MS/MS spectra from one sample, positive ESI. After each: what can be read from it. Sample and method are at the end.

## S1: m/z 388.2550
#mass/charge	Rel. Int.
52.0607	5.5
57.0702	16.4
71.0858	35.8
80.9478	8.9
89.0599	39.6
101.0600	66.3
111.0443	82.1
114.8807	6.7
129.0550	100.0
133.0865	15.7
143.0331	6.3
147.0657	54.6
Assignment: Likely magnesium adduct ion: MgC18H38NO6+. It comes off at 10.0 min.

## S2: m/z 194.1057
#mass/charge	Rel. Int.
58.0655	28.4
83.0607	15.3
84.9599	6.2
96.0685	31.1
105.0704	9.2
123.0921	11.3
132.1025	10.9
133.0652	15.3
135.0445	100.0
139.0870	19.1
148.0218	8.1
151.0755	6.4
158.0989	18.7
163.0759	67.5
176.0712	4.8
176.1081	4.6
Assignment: By mass alone: 139.0870 C7H11N2O+, 123.0921 C7H11N2+, 83.0607 C4H7N2+, 58.0655 C3H8N+. It comes off at 10.0 min.

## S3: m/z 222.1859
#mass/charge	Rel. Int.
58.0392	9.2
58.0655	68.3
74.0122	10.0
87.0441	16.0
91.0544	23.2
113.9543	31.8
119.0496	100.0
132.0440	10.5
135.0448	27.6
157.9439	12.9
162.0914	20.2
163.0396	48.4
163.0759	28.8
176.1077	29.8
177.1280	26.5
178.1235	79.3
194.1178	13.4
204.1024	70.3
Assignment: C14H24NO+; most likely C14H23NO as [M+H]+. No structure assigned. It comes off at 10.0 min.

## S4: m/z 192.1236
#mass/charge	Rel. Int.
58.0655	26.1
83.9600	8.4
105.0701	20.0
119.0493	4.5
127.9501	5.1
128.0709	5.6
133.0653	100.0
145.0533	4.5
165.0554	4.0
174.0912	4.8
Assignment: Best ion formula, uncertain: C8H18NO4+. This spectrum alone may not be enough to confirm it. It comes off at 10.0 min.

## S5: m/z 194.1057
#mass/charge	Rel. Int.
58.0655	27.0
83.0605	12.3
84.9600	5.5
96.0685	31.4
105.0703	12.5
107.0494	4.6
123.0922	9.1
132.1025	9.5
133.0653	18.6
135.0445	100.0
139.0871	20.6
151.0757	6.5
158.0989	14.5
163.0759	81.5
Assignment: By mass alone: 151.0757 C9H11O2+, 139.0871 C7H11N2O+, 123.0922 C7H11N2+, 83.0605 C4H7N2+, 58.0655 C3H8N+. It comes off at 10.0 min.

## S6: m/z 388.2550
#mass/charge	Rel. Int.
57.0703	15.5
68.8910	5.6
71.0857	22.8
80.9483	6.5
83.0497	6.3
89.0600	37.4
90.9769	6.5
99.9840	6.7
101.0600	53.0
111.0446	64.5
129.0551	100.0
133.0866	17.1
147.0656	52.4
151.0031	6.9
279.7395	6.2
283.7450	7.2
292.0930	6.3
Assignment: Likely magnesium adduct ion: MgC18H38NO6+. It comes off at 10.0 min.

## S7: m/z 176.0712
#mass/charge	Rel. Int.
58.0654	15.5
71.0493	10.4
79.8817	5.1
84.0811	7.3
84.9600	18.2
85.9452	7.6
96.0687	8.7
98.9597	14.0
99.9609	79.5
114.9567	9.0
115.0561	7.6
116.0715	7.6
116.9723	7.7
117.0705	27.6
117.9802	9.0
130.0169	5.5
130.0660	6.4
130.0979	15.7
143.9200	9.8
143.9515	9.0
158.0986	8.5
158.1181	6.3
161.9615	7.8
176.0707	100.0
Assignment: Best ion formula, uncertain: C10H10NO2+. This spectrum alone may not be enough to confirm it. It comes off at 10.1 min.

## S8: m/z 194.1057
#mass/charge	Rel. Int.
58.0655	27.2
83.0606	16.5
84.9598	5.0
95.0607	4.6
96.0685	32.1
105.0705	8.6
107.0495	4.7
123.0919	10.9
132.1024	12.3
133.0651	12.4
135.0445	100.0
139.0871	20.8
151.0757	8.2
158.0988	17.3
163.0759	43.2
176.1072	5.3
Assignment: By mass alone: 139.0871 C7H11N2O+, 123.0919 C7H11N2+, 83.0606 C4H7N2+, 58.0655 C3H8N+. It comes off at 10.1 min.

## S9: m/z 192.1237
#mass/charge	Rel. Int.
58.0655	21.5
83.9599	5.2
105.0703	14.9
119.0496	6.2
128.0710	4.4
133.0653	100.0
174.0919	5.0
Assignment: Best ion formula, uncertain: C8H18NO4+. This spectrum alone may not be enough to confirm it. It comes off at 10.1 min.

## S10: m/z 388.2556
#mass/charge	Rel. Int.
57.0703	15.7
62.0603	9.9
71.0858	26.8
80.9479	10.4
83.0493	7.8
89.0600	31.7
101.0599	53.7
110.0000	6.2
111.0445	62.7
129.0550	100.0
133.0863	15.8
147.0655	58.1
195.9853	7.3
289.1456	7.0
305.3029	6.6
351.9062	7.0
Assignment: Likely magnesium adduct ion: MgC18H38NO6+. It comes off at 10.1 min.

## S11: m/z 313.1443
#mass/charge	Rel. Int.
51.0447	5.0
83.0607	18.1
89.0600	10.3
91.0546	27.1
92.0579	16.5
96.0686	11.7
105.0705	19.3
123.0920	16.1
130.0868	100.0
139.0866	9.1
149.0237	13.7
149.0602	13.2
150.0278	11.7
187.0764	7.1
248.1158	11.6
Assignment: By mass alone: 139.0866 C7H11N2O+, 130.0868 C6H12NO2+, 123.0920 C7H11N2+, 105.0705 C8H9+, 91.0546 C7H7+, 89.0600 C4H9O2+, 83.0607 C4H7N2+. Commonly read as 91.0546 (benzyl or tropylium), though other structures fit. It comes off at 10.1 min.

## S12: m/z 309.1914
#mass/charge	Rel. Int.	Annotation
59.0495	100.0	C3H7O+
117.0547	23.9	C5H9O3+
119.0863	5.2	C9H11+
122.0721	5.7
152.0903	5.0
227.9575	4.9
279.1463	6.8
Assignment: Best ion formula, uncertain: C14H29O7+. This scan alone may not settle the call. It comes off at 10.1 min.

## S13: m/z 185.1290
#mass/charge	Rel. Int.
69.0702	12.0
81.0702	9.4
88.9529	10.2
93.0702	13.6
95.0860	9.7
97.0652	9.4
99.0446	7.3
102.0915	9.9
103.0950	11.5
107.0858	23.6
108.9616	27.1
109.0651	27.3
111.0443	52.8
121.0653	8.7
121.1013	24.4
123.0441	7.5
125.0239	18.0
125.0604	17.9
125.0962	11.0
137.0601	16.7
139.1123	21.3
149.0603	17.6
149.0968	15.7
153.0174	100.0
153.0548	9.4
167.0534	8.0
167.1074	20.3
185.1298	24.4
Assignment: Best ion formula, uncertain: C9H17N2O2+. This scan alone may not settle the call. It comes off at 10.1 min.

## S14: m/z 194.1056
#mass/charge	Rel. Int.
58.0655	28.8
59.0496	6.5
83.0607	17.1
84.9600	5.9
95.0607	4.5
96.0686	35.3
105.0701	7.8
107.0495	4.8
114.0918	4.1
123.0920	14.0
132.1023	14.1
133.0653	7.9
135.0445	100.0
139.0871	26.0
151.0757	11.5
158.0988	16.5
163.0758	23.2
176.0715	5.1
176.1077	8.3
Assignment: By mass alone: 139.0871 C7H11N2O+, 123.0920 C7H11N2+, 83.0607 C4H7N2+, 59.0496 C3H7O+, 58.0655 C3H8N+. It comes off at 10.2 min.

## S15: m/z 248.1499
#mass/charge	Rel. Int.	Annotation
59.0496	8.3	C3H7O+
86.0603	17.6	C4H8NO+
101.0601	8.8	C5H9O2+
118.0867	9.6	C5H12NO2+
119.0860	78.7	C9H11+
170.1175	6.2	C9H16NO2+ (C2H6O3 lost)
188.1289	100.0	C9H18NO3+ (C2H4O2 lost)
230.0273	5.3
230.0813	11.8
Assignment: C11H22NO5+; most likely C11H21NO5 as [M+H]+. No structure assigned. It comes off at 10.2 min.

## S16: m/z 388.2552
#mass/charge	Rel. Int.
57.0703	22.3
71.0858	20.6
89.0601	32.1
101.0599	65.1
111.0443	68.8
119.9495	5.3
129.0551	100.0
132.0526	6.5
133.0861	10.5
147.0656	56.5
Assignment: Likely magnesium adduct ion: MgC18H38NO6+. It comes off at 10.2 min.

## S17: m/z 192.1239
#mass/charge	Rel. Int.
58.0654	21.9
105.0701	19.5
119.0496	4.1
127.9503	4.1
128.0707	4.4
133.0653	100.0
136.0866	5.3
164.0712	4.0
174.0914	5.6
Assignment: Best ion formula, uncertain: C8H18NO4+. This spectrum alone may not be enough to confirm it. It comes off at 10.2 min.

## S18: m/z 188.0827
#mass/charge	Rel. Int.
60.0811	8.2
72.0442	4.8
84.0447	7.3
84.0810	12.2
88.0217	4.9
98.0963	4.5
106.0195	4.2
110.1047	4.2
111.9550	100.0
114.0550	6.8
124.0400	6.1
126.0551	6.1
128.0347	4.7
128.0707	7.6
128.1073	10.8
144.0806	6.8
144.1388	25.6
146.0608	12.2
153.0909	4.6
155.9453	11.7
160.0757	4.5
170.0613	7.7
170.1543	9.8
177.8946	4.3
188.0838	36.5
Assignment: By mass alone: 128.1073 C7H14NO+, 84.0810 C5H10N+, 84.0447 C4H6NO+, 60.0811 C3H10N+. It comes off at 10.2 min.

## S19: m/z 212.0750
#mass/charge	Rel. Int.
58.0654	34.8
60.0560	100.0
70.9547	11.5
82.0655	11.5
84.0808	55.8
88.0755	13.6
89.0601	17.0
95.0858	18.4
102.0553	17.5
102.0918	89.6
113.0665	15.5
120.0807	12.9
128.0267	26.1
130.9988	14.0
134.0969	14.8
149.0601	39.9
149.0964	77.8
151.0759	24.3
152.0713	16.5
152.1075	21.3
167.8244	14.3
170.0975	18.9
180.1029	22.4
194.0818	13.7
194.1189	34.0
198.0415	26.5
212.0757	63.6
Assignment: By mass alone: 152.1075 C9H14NO+, 152.0713 C8H10NO2+, 151.0759 C9H11O2+, 149.0964 C10H13O+, 134.0969 C9H12N+, 120.0807 C8H10N+, 102.0553 C4H8NO2+, 95.0858 C7H11+, 88.0755 C4H10NO+, 84.0808 C5H10N+, 82.0655 C5H8N+, 58.0654 C3H8N+. Commonly read as 84.0808 (lysine or pipecolate immonium), though other structures fit. It comes off at 10.2 min.

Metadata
Mass spectrometer: Q Exactive
Preparation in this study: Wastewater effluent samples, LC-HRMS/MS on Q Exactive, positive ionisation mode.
Material: wastewater effluent
Method: positive mode LC-MS/MS Q Exactive
Study: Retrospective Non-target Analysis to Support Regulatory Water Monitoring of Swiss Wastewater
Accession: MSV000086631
